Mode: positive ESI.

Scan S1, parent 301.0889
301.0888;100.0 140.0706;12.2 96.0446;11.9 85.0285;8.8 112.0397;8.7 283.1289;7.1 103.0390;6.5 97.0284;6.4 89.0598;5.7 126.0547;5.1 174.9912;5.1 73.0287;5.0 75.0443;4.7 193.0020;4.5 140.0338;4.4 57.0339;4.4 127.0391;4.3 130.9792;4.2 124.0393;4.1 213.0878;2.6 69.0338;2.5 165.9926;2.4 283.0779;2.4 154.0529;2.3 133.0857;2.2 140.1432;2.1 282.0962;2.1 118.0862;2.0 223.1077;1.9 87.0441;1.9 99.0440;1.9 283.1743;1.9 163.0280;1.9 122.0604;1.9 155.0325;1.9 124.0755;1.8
Composition C11H18NaO8+; not identified further. A better scan would help confirm this. tR 0.4 min.

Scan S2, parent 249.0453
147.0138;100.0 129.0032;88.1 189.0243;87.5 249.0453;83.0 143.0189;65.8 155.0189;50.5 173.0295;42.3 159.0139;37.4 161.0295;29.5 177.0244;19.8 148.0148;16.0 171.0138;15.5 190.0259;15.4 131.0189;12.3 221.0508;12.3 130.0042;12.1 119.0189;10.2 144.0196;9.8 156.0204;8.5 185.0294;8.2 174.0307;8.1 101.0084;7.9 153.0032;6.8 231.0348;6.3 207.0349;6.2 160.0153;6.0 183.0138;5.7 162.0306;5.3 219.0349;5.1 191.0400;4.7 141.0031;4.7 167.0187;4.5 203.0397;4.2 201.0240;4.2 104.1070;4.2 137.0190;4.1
Mass differences fit CO to 221.0508, C2H4O2 to 189.0243. Formula: undetermined. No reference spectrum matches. tR 0.3 min.

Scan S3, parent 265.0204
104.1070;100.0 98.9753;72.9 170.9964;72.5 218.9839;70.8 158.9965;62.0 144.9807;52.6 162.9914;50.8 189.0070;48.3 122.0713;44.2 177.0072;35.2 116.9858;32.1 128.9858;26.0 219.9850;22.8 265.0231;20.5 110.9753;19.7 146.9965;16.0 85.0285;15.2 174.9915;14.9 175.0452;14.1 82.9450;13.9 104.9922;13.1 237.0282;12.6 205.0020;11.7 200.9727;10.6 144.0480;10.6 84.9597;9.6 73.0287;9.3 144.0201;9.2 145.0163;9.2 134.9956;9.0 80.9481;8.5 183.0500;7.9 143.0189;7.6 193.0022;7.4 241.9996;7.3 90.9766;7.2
By mass alone: 85.0285 C4H5O2+, 73.0287 C3H5O2+. Formula: undetermined. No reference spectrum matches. tR 0.3 min.

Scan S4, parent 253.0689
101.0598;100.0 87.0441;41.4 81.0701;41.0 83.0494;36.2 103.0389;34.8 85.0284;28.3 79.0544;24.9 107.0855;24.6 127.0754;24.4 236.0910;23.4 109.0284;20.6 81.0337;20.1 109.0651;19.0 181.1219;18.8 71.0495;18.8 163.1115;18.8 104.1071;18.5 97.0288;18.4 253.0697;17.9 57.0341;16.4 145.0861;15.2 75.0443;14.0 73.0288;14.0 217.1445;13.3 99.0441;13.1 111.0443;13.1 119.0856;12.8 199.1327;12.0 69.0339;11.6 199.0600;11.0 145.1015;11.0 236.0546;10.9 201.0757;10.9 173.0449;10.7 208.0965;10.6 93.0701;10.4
By mass alone: 119.0856 C9H11+, 109.0651 C7H9O+, 107.0855 C8H11+, 104.1071 C5H14NO+, 103.0389 C4H7O3+, 97.0288 C5H5O2+, 93.0701 C7H9+, 87.0441 C4H7O2+, 85.0284 C4H5O2+, 81.0701 C6H9+, 79.0544 C6H7+, 75.0443 C3H7O2+, 73.0288 C3H5O2+, 71.0495 C4H7O+, 69.0339 C4H5O+, 57.0341 C3H5O+. Often a marker: 104.1071 (choline); isomers are possible. Formula: undetermined. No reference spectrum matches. tR 0.4 min.

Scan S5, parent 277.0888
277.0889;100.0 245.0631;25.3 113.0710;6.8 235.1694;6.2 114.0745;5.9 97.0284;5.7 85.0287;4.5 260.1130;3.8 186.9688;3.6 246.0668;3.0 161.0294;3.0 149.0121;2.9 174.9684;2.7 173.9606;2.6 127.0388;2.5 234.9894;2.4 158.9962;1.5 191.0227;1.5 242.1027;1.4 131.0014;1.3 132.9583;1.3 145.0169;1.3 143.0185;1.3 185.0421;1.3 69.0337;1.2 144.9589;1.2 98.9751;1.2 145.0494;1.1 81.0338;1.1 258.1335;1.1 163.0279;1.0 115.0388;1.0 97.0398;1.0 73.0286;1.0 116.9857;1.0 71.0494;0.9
Ion C9H18NaO8+, likely [M+Na]+ of C9H18O8; structure open. tR 0.3 min.

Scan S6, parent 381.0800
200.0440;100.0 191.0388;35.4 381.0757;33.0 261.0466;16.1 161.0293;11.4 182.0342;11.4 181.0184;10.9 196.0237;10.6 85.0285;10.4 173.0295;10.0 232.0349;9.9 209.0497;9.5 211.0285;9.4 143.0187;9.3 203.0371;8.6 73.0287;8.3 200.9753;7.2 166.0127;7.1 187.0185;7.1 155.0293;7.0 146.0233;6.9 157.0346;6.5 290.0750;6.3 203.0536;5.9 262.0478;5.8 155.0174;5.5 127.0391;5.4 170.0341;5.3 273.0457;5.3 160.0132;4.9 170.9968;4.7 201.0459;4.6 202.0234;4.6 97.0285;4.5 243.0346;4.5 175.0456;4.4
Ion formula probably C12H22KO11+. A better scan would help confirm this. Confidence 0.76. tR 0.3 min.
Assigned peaks: 381.0757 C12H22KO11+ precursor | 273.0457 C7H13O11+ | 261.0466 C6H13O11+ | 243.0346 C6H11O10+ | 173.0295 C3H9O8+ | 157.0346 C3H9O7+ | 143.0187 C2H7O7+ | 127.0391 C6H7O3+ | 97.0285 C5H5O2+ | 85.0285 C4H5O2+ | 73.0287 C3H5O2+

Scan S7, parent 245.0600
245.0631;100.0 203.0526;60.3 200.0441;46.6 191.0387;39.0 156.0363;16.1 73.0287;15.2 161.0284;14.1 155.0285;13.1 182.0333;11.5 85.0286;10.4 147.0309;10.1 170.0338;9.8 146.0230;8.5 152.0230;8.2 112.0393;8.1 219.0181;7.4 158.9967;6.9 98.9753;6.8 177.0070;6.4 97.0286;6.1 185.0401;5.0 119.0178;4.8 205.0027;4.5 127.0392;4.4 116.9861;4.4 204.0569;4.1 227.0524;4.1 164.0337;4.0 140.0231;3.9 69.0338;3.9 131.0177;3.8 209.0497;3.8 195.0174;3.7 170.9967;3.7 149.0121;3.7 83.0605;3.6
By mass alone: 112.0393 C5H6NO2+, 85.0286 C4H5O2+, 83.0605 C4H7N2+, 73.0287 C3H5O2+, 69.0338 C4H5O+. Formula: undetermined. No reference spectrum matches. tR 0.3 min.

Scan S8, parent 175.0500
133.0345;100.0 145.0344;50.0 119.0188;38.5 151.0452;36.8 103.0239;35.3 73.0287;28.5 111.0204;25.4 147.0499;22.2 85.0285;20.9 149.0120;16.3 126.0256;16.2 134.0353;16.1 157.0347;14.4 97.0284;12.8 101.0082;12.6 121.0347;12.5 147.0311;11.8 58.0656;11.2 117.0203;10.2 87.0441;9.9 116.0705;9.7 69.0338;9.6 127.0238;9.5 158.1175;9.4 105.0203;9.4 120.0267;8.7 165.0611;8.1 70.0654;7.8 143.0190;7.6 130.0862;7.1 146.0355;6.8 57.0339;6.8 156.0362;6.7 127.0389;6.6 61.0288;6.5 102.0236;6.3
By mass alone: 73.0287 C3H5O2+, 69.0338 C4H5O+, 57.0339 C3H5O+. Formula: undetermined. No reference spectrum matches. tR 0.3 min.

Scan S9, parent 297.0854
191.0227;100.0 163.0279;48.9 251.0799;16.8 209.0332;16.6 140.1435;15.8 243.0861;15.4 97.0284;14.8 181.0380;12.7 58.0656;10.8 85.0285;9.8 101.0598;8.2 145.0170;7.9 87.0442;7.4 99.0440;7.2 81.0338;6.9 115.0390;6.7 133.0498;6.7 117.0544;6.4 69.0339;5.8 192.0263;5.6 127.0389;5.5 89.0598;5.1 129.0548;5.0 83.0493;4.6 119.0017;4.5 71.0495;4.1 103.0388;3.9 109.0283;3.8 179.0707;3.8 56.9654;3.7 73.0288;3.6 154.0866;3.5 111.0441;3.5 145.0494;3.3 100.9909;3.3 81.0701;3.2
Mass differences fit CH2O2 to 251.0799. By mass alone: 117.0544 C5H9O3+, 115.0390 C5H7O3+, 89.0598 C4H9O2+, 87.0442 C4H7O2+, 85.0285 C4H5O2+, 81.0338 C5H5O+, 69.0339 C4H5O+, 58.0656 C3H8N+. Formula: undetermined. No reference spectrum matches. tR 0.4 min.

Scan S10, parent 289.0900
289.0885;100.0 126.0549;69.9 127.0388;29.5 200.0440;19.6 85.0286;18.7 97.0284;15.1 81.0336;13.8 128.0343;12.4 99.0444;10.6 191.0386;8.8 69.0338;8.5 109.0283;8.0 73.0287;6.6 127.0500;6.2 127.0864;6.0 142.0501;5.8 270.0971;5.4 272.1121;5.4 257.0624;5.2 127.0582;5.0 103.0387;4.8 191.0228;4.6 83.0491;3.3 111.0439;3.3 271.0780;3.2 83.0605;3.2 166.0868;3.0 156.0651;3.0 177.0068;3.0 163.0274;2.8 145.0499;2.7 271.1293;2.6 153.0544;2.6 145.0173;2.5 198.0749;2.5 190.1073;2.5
By mass alone: 142.0501 C6H8NO3+, 128.0343 C5H6NO3+, 127.0500 C5H7N2O2+, 103.0387 C4H7O3+, 99.0444 C5H7O2+, 85.0286 C4H5O2+, 73.0287 C3H5O2+, 69.0338 C4H5O+. Formula: undetermined. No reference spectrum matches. tR 0.3 min.

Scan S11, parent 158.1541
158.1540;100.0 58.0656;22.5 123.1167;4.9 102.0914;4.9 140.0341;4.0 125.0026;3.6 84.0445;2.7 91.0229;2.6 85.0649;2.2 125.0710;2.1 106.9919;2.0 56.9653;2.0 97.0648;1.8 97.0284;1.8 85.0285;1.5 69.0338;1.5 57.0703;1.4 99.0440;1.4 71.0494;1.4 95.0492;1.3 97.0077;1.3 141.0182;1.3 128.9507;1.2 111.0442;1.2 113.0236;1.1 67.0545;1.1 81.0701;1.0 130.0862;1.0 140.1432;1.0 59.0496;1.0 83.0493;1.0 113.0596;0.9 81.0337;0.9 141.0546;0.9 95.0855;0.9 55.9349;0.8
Tentatively 2,2,6,6-Tetramethyl-4-piperidinol, CC1(C)CC(O)CC(C)(C)N1 (C9H19NO, [M+H]+). Confidence 0.59. tR 0.4 min.
Assigned peaks: 158.1540 C9H20NO+ precursor | 140.1432 C9H18N+ loss of H2O | 123.1167 C9H15+ loss of H2O + NH3 | 102.0914 C5H12NO+ loss of C4H8 | 85.0649 C5H9O+ loss of C4H11N | 83.0493 C5H7O+ loss of C4H13N | 81.0701 C6H9+ loss of C3H11NO | 71.0494 C4H7O+ loss of C5H13N | 69.0338 C4H5O+ loss of C5H15N | 67.0545 C5H7+ loss of C4H13NO | 59.0496 C3H7O+ loss of C6H13N | 58.0656 C3H8N+ | 57.0703 C4H9+
Chance of each structure for C9H19NO [M+H]+: 0.59 2,2,6,6-Tetramethyl-4-piperidinol, CC1(C)CC(O)CC(C)(C)N1 | 0.41 none of these

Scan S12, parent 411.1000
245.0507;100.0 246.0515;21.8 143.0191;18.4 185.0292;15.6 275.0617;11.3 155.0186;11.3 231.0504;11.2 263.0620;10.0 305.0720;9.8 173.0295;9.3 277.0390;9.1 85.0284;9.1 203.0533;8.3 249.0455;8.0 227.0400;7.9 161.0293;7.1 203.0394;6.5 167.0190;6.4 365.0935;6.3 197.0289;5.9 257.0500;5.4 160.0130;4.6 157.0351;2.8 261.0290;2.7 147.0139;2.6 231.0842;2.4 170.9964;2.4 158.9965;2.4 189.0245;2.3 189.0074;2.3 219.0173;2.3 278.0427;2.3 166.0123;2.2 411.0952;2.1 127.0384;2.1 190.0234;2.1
By mass alone: 85.0284 C4H5O2+. Tentative formulas, best first: C12H19N4O12+, score 0.13. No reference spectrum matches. tR 0.3 min.

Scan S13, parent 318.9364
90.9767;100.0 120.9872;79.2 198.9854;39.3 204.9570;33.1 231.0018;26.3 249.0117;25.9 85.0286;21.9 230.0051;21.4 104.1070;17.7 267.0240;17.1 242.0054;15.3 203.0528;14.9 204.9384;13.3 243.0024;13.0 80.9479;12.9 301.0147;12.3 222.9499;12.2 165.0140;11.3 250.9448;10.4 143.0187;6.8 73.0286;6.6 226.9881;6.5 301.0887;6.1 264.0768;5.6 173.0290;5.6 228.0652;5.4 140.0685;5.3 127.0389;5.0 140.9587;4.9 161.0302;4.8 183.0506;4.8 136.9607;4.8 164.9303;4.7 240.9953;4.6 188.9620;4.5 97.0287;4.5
Likely inorganic or metal-containing ion. A better scan would help confirm this. Confidence 0.73. tR 0.3 min.

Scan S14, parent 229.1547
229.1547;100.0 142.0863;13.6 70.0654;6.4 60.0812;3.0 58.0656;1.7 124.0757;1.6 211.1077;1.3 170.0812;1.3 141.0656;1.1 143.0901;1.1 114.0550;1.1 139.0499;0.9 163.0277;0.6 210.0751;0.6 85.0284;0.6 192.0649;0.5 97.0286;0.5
Tentatively Tmap, CC(C(=O)N1CCCC1C(=O)[O-])[N+](C)(C)C (C11H21N2O3, [M]+). Class: Carboxylic acids and derivatives. Confidence 0.70. tR 0.3 min.
Assigned peaks: 229.1547 C11H21N2O3+ precursor | 170.0812 C8H12NO3+ loss of C3H9N | 142.0863 C7H12NO2+ loss of C4H9NO | 141.0656 C6H9N2O2+ loss of C5H12O | 124.0757 C7H10NO+ | 114.0550 C5H8NO2+ | 85.0284 C4H5O2+ | 70.0654 C4H8N+ | 60.0812 C3H10N+ | 58.0656 C3H8N+
Chance of each structure for C11H20N2O3 [M]+: 0.70 Tmap, CC(C(=O)N1CCCC1C(=O)[O-])[N+](C)(C)C | 0.30 none of these

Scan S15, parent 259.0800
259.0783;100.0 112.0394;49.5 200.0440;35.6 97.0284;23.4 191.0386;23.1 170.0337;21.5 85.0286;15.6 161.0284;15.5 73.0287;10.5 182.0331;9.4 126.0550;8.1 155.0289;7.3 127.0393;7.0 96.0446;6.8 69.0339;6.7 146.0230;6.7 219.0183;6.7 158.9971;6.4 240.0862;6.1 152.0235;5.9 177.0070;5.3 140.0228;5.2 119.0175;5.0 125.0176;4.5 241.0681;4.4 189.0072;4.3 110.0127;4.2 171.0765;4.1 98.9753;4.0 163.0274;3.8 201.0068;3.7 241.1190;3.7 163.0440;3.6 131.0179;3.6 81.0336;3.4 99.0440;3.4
Ion formula probably C9H16NaO7+. This ion alone may not settle the call. tR 0.3 min.

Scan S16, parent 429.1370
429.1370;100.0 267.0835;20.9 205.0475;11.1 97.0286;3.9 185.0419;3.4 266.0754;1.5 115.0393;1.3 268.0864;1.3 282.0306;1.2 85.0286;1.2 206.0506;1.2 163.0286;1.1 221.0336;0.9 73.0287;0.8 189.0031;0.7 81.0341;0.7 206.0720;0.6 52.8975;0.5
Tentatively COc1cc(C(O)C(O)CO)cc(OC)c1OC1OC(CO)C(O)C(O)C1O or a related isomer (C17H26O11, [M+Na]+). Class: Organooxygen compounds. Confidence 0.68. tR 0.4 min.
Assigned peaks: 429.1370 C17H26NaO11+ precursor | 267.0835 C11H16NaO6+ | 205.0475 C9H10NaO4+ | 185.0419 C6H10NaO5+ | 115.0393 C5H7O3+ | 97.0286 C5H5O2+ | 85.0286 C4H5O2+
Chance of each structure for C17H26O11 [M+Na]+: 0.68 COc1cc(C(O)C(O)CO)cc(OC)c1OC1OC(CO)C(O)C(O)C1O | 0.32 none of these

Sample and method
Organism: Homo sapiens
Instrument: Q Exactive
Time: day 3
Extract: ethanol-water (9:1)
Material: arm skin swab
Method: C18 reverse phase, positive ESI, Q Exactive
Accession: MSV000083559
